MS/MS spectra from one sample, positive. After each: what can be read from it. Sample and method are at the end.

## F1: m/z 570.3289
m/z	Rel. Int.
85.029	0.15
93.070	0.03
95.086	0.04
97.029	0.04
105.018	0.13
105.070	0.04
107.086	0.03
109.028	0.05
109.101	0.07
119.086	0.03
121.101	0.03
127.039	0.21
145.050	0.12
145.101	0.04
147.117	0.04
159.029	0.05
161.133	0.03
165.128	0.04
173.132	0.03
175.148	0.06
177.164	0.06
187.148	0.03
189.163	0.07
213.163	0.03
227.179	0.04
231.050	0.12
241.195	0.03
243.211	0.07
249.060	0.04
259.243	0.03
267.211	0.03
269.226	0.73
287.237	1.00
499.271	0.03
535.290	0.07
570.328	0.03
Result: By mass alone: 145.050 C6H9O4+, 127.039 C6H7O3+, 109.101 C8H13+, 109.028 C6H5O2+, 105.018 C3H5O4+, 85.029 C4H5O2+. Formula candidates: C29H48NO10+ (96% of fragment height). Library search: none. RT 388 s.

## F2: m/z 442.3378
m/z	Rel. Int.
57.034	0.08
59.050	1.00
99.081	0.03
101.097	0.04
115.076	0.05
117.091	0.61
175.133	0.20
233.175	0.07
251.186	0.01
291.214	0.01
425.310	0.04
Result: [M+NH4]+ of C21H44O8, probably PPG (7), CC(O)COC(C)COC(C)COC(C)COC(C)COC(C)COC(C)CO. Likely class: Organooxygen compounds. RT 376 s.
Ranked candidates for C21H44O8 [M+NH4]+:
- PPG (7), CC(O)COC(C)COC(C)COC(C)COC(C)COC(C)COC(C)CO 0.86
- CC(O)COCC(C)OCC(C)OCC(C)OCC(C)OCC(C)OCC(C)O 0.03
- none of these 0.11
Fragment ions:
- 425.310 C21H45O8+ (NH3 lost)
- 233.175 C12H25O4+
- 175.133 C9H19O3+
- 117.091 C6H13O2+
- 115.076 C6H11O2+
- 59.050 C3H7O+
- 57.034 C3H5O+

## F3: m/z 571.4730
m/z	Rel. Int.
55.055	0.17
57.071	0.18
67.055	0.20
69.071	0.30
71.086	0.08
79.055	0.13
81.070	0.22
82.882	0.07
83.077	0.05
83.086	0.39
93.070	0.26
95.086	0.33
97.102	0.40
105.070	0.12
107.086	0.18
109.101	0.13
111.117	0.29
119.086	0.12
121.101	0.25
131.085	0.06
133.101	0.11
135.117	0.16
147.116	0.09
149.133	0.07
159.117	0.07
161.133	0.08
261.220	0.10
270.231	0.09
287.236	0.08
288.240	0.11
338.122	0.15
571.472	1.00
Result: Tentative composition C37H63O4+. RT 397 s.
Fragment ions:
- 571.472 C37H63O4+ precursor
- 161.133 C12H17+
- 159.117 C12H15+
- 149.133 C11H17+
- 147.116 C11H15+
- 135.117 C10H15+
- 133.101 C10H13+
- 131.085 C10H11+
- 121.101 C9H13+
- 119.086 C9H11+
- 111.117 C8H15+
- 109.101 C8H13+
- 107.086 C8H11+
- 105.070 C8H9+
- 97.102 C7H13+
- 95.086 C7H11+
- 93.070 C7H9+
- 83.086 C6H11+
- 81.070 C6H9+
- 79.055 C6H7+
- 71.086 C5H11+
- 69.071 C5H9+
- 67.055 C5H7+
- 57.071 C4H9+
- 55.055 C4H7+

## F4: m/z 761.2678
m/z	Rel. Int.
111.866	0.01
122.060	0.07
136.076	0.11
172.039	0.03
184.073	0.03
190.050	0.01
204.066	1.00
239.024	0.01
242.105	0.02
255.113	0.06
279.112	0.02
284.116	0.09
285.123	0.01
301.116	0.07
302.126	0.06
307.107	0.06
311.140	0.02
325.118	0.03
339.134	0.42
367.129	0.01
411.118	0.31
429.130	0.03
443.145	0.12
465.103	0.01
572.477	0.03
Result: By mass alone: 136.076 C8H10NO+, 122.060 C7H8NO+. No formula scored well. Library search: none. RT 386 s.

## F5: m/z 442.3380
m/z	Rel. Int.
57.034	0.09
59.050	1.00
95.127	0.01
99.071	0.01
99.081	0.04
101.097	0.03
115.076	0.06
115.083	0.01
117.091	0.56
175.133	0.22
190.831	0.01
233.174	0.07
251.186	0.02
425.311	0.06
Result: [M+NH4]+ of C21H44O8, probably PPG (7), CC(O)COC(C)COC(C)COC(C)COC(C)COC(C)COC(C)CO. Likely class: Organooxygen compounds. RT 377 s.
Ranked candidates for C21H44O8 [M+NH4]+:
- PPG (7), CC(O)COC(C)COC(C)COC(C)COC(C)COC(C)COC(C)CO 0.86
- CC(O)COCC(C)OCC(C)OCC(C)OCC(C)OCC(C)OCC(C)O 0.03
- none of these 0.11
Fragment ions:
- 425.311 C21H45O8+ (NH3 lost)
- 233.174 C12H25O4+
- 175.133 C9H19O3+
- 117.091 C6H13O2+
- 115.076 C6H11O2+
- 99.081 C6H11O+
- 59.050 C3H7O+
- 57.034 C3H5O+

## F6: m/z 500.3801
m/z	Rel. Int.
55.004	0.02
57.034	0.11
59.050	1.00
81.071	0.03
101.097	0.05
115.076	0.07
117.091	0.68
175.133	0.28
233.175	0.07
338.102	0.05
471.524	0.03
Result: [M+NH4]+ of C24H50O9, probably PPG (8), CC(O)COC(C)COC(C)COC(C)COC(C)COC(C)COC(C)COC(C)CO. Likely class: Organooxygen compounds. RT 396 s.
Ranked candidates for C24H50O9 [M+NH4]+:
- PPG (8), CC(O)COC(C)COC(C)COC(C)COC(C)COC(C)COC(C)COC(C)CO 0.72
- CC(O)COC(C)COC(C)COC(C)COCC(C)OCC(C)OCC(C)OCC(C)O 0.06
- none of these 0.22
Fragment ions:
- 233.175 C12H25O4+
- 175.133 C9H19O3+
- 117.091 C6H13O2+
- 115.076 C6H11O2+
- 101.097 C6H13O+
- 59.050 C3H7O+
- 57.034 C3H5O+

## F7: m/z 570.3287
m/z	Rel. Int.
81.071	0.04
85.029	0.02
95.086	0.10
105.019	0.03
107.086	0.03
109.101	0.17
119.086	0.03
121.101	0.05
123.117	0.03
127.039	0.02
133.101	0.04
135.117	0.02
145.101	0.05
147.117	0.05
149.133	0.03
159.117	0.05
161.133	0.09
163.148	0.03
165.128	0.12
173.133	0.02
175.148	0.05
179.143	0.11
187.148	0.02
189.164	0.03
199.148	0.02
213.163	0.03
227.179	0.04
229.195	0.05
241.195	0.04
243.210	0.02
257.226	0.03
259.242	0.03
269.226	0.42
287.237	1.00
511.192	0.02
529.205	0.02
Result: Tentative composition C29H48NO10+. Another ion of the same compound would help confirm this. RT 383 s.
Fragment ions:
- 287.237 C20H31O+
- 269.226 C20H29+
- 229.195 C17H25+
- 227.179 C17H23+
- 179.143 C12H19O+
- 175.148 C13H19+
- 165.128 C11H17O+
- 161.133 C12H17+
- 159.117 C12H15+
- 147.117 C11H15+
- 145.101 C11H13+
- 121.101 C9H13+
- 109.101 C8H13+
- 95.086 C7H11+

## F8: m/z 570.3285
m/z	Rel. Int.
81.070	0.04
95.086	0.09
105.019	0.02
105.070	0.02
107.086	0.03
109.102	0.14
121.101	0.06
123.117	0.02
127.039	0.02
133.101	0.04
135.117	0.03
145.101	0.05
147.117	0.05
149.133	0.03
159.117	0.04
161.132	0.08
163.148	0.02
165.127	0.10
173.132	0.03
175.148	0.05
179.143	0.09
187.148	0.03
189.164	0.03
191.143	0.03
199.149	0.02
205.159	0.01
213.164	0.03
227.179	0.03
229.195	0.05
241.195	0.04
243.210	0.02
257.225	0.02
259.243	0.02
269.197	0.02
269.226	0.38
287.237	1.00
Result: Tentative composition C29H48NO10+. Another ion of the same compound would help confirm this. RT 382 s.
Fragment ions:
- 287.237 C20H31O+
- 269.226 C20H29+
- 229.195 C17H25+
- 179.143 C12H19O+
- 175.148 C13H19+
- 165.127 C11H17O+
- 161.132 C12H17+
- 159.117 C12H15+
- 147.117 C11H15+
- 145.101 C11H13+
- 121.101 C9H13+
- 109.102 C8H13+
- 95.086 C7H11+

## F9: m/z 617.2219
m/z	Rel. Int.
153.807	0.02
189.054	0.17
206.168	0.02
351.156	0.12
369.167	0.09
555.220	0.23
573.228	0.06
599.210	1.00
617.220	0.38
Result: Tentative composition C29H38NaO13+. RT 378 s.
Fragment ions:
- 617.220 C29H38NaO13+ precursor
- 599.210 C29H36NaO12+ (H2O lost)
- 555.220 C28H36NaO10+ (CH2O3 lost)
- 369.167 C20H26NaO5+
- 351.156 C20H24NaO4+
- 189.054 C11H9O3+

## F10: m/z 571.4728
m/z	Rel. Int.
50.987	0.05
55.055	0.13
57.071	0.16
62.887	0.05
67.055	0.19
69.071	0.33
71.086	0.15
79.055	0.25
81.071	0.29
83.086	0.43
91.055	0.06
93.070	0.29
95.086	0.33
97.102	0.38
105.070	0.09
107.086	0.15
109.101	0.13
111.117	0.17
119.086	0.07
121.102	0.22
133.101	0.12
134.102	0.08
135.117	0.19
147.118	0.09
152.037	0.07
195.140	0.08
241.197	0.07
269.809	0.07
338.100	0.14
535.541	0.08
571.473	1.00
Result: Tentative composition C37H63O4+. RT 394 s.
Fragment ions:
- 571.473 C37H63O4+ precursor
- 147.118 C11H15+
- 135.117 C10H15+
- 133.101 C10H13+
- 121.102 C9H13+
- 119.086 C9H11+
- 111.117 C8H15+
- 109.101 C8H13+
- 107.086 C8H11+
- 105.070 C8H9+
- 97.102 C7H13+
- 95.086 C7H11+
- 93.070 C7H9+
- 91.055 C7H7+
- 83.086 C6H11+
- 81.071 C6H9+
- 79.055 C6H7+
- 71.086 C5H11+
- 69.071 C5H9+
- 67.055 C5H7+
- 57.071 C4H9+
- 55.055 C4H7+

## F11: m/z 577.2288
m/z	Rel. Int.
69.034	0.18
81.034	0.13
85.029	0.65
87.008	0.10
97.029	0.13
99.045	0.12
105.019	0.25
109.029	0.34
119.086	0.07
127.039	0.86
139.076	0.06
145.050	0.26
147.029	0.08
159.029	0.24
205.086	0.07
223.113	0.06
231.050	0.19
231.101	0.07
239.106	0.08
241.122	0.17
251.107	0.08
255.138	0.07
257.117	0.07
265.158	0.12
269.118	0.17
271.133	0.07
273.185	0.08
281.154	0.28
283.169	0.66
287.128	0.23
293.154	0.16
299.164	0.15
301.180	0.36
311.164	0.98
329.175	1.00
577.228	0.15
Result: Tentative composition C29H37O12+. RT 378 s.
Fragment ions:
- 577.228 C29H37O12+ precursor
- 329.175 C20H25O4+
- 311.164 C20H23O3+
- 301.180 C19H25O3+
- 299.164 C19H23O3+
- 293.154 C20H21O2+
- 287.128 C17H19O4+
- 283.169 C19H23O2+
- 281.154 C19H21O2+
- 273.185 C18H25O2+
- 271.133 C17H19O3+
- 269.118 C17H17O3+
- 265.158 C19H21O+
- 257.117 C16H17O3+
- 255.138 C17H19O2+
- 251.107 C17H15O2+
- 241.122 C16H17O2+
- 239.106 C16H15O2+
- 231.101 C14H15O3+
- 231.050 C9H11O7+
- 223.113 C16H15O+
- 205.086 C12H13O3+
- 159.029 C6H7O5+
- 147.029 C5H7O5+
- 145.050 C6H9O4+
- 139.076 C8H11O2+
- 127.039 C6H7O3+
- 119.086 C9H11+
- 109.029 C6H5O2+
- 105.019 C3H5O4+
- 99.045 C5H7O2+
- 97.029 C5H5O2+
- 87.008 C3H3O3+
- 85.029 C4H5O2+
- 81.034 C5H5O+
- 69.034 C4H5O+

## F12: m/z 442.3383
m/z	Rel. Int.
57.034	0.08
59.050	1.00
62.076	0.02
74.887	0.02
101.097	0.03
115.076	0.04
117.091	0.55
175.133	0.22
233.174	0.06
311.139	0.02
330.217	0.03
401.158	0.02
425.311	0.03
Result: [M+NH4]+ of C21H44O8, probably PPG (7), CC(O)COC(C)COC(C)COC(C)COC(C)COC(C)COC(C)CO. Likely class: Organooxygen compounds. RT 378 s.
Ranked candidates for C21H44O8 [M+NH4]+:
- PPG (7), CC(O)COC(C)COC(C)COC(C)COC(C)COC(C)COC(C)CO 0.86
- CC(O)COCC(C)OCC(C)OCC(C)OCC(C)OCC(C)OCC(C)O 0.03
- none of these 0.11
Fragment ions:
- 175.133 C9H19O3+
- 117.091 C6H13O2+
- 59.050 C3H7O+
- 57.034 C3H5O+

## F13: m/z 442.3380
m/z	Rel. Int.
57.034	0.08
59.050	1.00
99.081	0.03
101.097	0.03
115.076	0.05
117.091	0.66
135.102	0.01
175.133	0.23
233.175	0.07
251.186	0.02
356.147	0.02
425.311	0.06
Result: [M+NH4]+ of C21H44O8, probably PPG (7), CC(O)COC(C)COC(C)COC(C)COC(C)COC(C)COC(C)CO. Likely class: Organooxygen compounds. RT 374 s.
Ranked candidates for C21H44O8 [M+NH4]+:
- PPG (7), CC(O)COC(C)COC(C)COC(C)COC(C)COC(C)COC(C)CO 0.86
- CC(O)COCC(C)OCC(C)OCC(C)OCC(C)OCC(C)OCC(C)O 0.03
- none of these 0.11
Fragment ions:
- 425.311 C21H45O8+ (NH3 lost)
- 233.175 C12H25O4+
- 175.133 C9H19O3+
- 117.091 C6H13O2+
- 115.076 C6H11O2+
- 59.050 C3H7O+
- 57.034 C3H5O+

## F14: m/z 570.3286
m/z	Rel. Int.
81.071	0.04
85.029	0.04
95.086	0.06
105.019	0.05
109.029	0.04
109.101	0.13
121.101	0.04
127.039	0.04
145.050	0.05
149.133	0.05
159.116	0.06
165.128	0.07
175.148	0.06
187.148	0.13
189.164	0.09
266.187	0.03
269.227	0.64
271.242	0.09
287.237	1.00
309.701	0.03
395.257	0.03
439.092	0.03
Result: Formula candidates: C29H48NO10+ (88% of fragment height). Assuming C29H48NO10+: peaks explained: 287.237 C20H31O+, 271.242 C20H31+, 269.227 C20H29+, 189.164 C14H21+, 187.148 C14H19+, 175.148 C13H19+, 165.128 C11H17O+, 159.116 C12H15+, 149.133 C11H17+, 145.050 C6H9O4+, 127.039 C6H7O3+, 121.101 C9H13+, 109.101 C8H13+, 105.019 C3H5O4+, 95.086 C7H11+, 85.029 C4H5O2+. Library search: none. RT 390 s.

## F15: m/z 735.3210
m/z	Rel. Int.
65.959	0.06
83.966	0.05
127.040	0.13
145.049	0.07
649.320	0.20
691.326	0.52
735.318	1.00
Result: Tentative composition C35H52NaO15+. RT 378 s.

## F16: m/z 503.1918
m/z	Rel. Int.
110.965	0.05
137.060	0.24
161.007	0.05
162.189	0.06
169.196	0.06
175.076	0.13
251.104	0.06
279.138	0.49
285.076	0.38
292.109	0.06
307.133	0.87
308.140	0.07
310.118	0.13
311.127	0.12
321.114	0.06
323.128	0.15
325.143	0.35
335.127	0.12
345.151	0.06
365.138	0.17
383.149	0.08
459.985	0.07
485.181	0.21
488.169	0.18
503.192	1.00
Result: Tentative composition C26H31O10+. RT 395 s.
Fragment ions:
- 503.192 C26H31O10+ precursor
- 488.169 C25H28O10+•
- 485.181 C26H29O9+ (H2O lost)
- 383.149 C22H23O6+ (C4H8O4 lost)
- 365.138 C22H21O5+ (C4H10O5 lost)
- 335.127 C21H19O4+ (C5H12O6 lost)
- 325.143 C20H21O4+ (C6H10O6 lost)
- 323.128 C20H19O4+ (C6H12O6 lost)
- 307.133 C20H19O3+ (C6H12O7 lost)
- 285.076 C16H13O5+
- 279.138 C19H19O2+
- 175.076 C11H11O2+
- 137.060 C8H9O2+

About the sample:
Sample origin: Plectranthus barbatus
Mass spectrometer: Orbitrap Fusion
Study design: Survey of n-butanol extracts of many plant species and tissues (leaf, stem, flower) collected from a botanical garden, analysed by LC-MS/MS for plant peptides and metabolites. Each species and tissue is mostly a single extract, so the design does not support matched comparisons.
Material: leaf
Setting: botanical garden, adult live plants
Project: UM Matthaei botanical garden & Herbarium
Keywords: Plant peptides
